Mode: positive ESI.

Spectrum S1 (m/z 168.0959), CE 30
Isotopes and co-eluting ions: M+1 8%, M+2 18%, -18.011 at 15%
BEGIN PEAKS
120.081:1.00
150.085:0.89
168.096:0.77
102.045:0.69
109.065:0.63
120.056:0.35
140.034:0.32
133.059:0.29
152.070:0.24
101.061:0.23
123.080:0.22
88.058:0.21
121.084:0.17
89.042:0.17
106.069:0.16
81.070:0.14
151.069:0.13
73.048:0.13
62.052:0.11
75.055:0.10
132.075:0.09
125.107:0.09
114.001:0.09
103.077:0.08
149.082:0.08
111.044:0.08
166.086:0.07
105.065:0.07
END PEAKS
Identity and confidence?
Precursor loses NH3 to 151.069, H2O to 150.085, H2O + NH3 to 133.059. Low-mass fragments fit 105.065 C3H9N2O2+, 75.055 C2H7N2O+. No formula scored well. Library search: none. Eluted at 656 s.

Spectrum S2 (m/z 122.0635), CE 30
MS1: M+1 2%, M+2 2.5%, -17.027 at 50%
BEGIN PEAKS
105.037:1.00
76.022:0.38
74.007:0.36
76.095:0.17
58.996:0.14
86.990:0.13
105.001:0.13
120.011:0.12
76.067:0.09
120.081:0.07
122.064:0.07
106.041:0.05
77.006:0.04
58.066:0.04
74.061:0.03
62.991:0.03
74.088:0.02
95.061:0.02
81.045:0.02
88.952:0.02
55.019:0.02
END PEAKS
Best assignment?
Likely formula C4H11NOS ([M+H]+, ion C4H12NOS+). A better scan would help confirm this. Confidence 0.92. Eluted at 664 s.
Possible structures for C4H11NOS [M+H]+ (probability): 3-methylsulfinylpropan-1-amine, C[S+]([O-])CCCN: 0.10; not listed: 0.90
Fragment ions: 58.996 C2H3S+ loss of C2H9NO; 74.007 C2H4NS+ loss of C2H8O; 76.022 C2H6NS+ loss of C2H6O; 77.006 C2H5OS+ loss of C2H7N; 105.037 C4H9OS+ loss of NH3; 122.064 C4H12NOS+ (precursor)

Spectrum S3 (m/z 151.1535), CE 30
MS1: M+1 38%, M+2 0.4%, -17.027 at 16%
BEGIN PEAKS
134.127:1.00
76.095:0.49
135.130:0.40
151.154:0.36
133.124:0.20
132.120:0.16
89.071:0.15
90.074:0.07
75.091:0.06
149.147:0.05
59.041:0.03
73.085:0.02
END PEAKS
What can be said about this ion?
Precursor loses NH3 to 134.127. Low-mass fragments fit 75.091 C3H11N2+. No formula scored well. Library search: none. Eluted at 662 s.

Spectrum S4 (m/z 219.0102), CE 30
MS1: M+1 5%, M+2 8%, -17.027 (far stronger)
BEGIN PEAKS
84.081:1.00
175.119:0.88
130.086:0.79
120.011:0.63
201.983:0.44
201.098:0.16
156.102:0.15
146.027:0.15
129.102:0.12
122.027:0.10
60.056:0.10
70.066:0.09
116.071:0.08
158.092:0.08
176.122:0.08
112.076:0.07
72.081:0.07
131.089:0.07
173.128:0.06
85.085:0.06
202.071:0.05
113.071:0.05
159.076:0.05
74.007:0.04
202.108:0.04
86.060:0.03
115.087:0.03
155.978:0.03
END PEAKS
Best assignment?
Composition C3H11N2O5S2+; not identified further. This ion alone may not settle the call. Much of the strong signal is not assigned to this ion. Eluted at 665 s.

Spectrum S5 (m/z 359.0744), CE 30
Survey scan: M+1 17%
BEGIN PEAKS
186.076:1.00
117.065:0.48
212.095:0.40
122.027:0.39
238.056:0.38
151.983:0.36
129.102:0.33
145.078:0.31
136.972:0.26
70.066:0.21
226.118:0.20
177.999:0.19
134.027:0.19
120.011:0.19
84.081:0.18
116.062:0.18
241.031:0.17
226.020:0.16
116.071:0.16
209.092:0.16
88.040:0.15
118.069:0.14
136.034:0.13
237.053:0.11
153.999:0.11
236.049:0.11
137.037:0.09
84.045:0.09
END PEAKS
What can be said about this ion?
Low-mass fragments fit 129.102 C6H13N2O+, 116.071 C5H10NO2+, 88.040 C3H6NO2+, 84.081 C5H10N+, 84.045 C4H6NO+, 70.066 C4H8N+. Often a marker: 84.081 (lysine or pipecolate immonium), 70.066 (proline immonium); isomers are possible. No formula scored well. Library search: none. Eluted at 659 s.

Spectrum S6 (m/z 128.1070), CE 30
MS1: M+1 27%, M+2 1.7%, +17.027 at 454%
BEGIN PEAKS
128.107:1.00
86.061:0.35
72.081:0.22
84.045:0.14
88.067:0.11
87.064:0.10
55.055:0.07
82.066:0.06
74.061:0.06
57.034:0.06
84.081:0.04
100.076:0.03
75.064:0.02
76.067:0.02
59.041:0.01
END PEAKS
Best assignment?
Precursor loses C3H6 to 86.061, C2H6O to 82.066. Low-mass fragments fit 100.076 C5H10NO+, 86.061 C4H8NO+, 84.081 C5H10N+, 84.045 C4H6NO+, 82.066 C5H8N+, 74.061 C3H8NO+, 72.081 C4H10N+. Often a marker: 84.045 (glutamate or glutamine fragment); isomers are possible. No formula scored well. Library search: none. Eluted at 663 s.

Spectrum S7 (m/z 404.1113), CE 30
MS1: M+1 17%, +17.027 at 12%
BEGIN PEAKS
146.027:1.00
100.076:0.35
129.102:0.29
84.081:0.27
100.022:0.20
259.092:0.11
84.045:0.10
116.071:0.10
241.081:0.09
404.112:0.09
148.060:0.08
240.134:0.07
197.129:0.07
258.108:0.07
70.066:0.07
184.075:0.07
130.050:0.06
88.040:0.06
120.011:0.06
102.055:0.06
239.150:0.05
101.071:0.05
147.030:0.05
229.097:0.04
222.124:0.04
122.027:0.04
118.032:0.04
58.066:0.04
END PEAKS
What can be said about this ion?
Formula candidates: C15H22N3O8S+, score 0.78. The first would be C15H21N3O8S as [M+H]+. If C15H22N3O8S+: main product ions: 259.092 C10H15N2O6+, 258.108 C10H16N3O5+, 241.081 C10H13N2O5+, 240.134 C11H18N3O3+, 229.097 C13H13N2O2+, 222.124 C11H16N3O2+, 197.129 C10H17N2O2+, 148.060 C5H10NO4+, 146.027 C5H8NO2S+, 130.050 C5H8NO3+, 129.102 C6H13N2O+, 122.027 C3H8NO2S+, 120.011 C3H6NO2S+, 116.071 C5H10NO2+, 102.055 C4H8NO2+, 101.071 C4H9N2O+, 100.076 C5H10NO+, 100.022 C4H6NS+, 88.040 C3H6NO2+, 84.081 C5H10N+, 84.045 C4H6NO+, 70.066 C4H8N+. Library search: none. Eluted at 659 s.

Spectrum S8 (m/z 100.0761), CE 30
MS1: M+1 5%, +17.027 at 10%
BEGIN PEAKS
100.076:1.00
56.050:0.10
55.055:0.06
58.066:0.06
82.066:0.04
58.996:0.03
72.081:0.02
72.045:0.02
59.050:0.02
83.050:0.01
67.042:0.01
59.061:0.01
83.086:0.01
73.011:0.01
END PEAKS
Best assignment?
Likely formula C5H9NO ([M+H]+, ion C5H10NO+). Confidence 0.74. Eluted at 663 s.
Possible structures for C5H11NO2 [M+H-H2O]+ (probability): 5-aminopentanoate, NCCCCC(=O)O: 0.11; not listed: 0.89
Fragment ions: 55.055 C4H7+ loss of CH3NO; 56.050 C3H6N+ loss of C2H4O; 58.066 C3H8N+ loss of C2H2O; 59.050 C3H7O+ loss of C2H3N; 72.045 C3H6NO+ loss of C2H4; 72.081 C4H10N+ loss of CO; 82.066 C5H8N+ loss of H2O; 83.050 C5H7O+ loss of NH3; 100.076 C5H10NO+ (precursor)

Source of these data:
Source: Mus musculus gut microbiota
Instrument: Thermo Q Exactive Orbitrap
Study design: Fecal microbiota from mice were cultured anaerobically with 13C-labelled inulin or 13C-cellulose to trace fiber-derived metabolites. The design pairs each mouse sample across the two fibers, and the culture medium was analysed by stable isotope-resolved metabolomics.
Treatment: 13C-inulin
Time: 24 h
Material: culture medium of fecal microbiota
Dose: 4 g/L
Method: HILIC positive mode
Project: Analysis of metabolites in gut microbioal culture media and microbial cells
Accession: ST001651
